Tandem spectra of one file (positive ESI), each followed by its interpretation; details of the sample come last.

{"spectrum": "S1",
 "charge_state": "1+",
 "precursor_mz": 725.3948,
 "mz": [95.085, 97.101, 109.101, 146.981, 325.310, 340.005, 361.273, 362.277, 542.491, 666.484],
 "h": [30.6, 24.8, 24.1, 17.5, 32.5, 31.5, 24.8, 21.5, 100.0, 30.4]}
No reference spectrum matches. No confident formula. Fragments with one fitting formula: 109.101 C8H13+, 97.101 C7H13+, 95.085 C7H11+. Retention 3808 s.

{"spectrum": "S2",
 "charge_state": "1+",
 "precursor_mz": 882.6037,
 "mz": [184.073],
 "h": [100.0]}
Tentative composition C45H89NO13P+. Likely class: Glycerophospholipids. This ion alone may not settle the call. (p = 0.89). Retention 3814 s.
Peak assignments: m/z 184.073 C5H15NO4P+

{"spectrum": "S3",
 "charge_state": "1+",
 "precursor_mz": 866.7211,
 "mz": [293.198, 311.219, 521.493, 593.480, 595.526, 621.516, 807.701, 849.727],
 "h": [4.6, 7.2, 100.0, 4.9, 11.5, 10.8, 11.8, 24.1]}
Tentative composition C55H96NO6+. Retention 3821 s.
Peak assignments: m/z 521.493 C34H65O3+; m/z 595.526 C37H71O5+

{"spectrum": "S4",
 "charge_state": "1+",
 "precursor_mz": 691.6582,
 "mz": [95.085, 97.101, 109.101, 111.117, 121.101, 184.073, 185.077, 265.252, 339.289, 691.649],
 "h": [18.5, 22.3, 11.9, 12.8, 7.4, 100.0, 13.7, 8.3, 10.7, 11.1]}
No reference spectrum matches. No confident formula. Fragments with one fitting formula: 121.101 C9H13+, 111.117 C8H15+, 109.101 C8H13+, 97.101 C7H13+, 95.085 C7H11+. Retention 3842 s.

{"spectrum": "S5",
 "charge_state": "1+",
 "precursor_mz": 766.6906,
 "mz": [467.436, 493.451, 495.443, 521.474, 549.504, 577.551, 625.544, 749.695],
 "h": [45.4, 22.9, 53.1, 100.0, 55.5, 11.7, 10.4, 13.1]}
Tentative composition C47H92NO6+. Retention 3854 s.

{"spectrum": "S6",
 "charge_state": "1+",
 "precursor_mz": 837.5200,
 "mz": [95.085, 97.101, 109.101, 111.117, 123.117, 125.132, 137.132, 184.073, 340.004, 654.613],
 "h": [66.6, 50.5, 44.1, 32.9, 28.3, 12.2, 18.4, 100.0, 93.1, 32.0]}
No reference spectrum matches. No confident formula. Fragments with one fitting formula: 137.132 C10H17+, 125.132 C9H17+, 123.117 C9H15+, 111.117 C8H15+, 109.101 C8H13+, 97.101 C7H13+, 95.085 C7H11+. Retention 3857 s.

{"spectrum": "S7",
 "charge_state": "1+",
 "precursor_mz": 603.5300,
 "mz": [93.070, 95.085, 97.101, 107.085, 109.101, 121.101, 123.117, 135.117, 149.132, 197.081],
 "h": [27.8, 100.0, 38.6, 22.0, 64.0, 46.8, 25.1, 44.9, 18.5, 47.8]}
C39H71O4+; most likely C39H72O5 as [M+H-H2O]+. No structure assigned. (p = 0.89). Retention 3885 s.
Peak assignments: m/z 93.070 C7H9+; m/z 95.085 C7H11+; m/z 97.101 C7H13+; m/z 107.085 C8H11+; m/z 109.101 C8H13+; m/z 121.101 C9H13+; m/z 123.117 C9H15+; m/z 135.117 C10H15+; m/z 149.132 C11H17+; m/z 197.081 C10H13O4+

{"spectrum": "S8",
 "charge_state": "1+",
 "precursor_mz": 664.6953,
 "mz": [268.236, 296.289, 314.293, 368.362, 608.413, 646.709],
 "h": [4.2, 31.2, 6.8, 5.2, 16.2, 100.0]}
Ion formula C44H90NO2+; adduct and structure open. A better scan would help confirm this. Much of the strong signal is not assigned to this ion. Retention 3893 s.

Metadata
Organism or sample type: Homo sapiens
Mass spectrometer: LTQ Orbitrap Velos
Preparation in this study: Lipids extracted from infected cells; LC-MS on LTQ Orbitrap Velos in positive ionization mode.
This injection: method: lipidomics, positive ionization, LTQ Orbitrap Velos; strain: 2B4; dose: MOI 5; time: 48 h post-infection; material: cells; treatment: icSARS-CoV delta ORF6 mutant infection
Study: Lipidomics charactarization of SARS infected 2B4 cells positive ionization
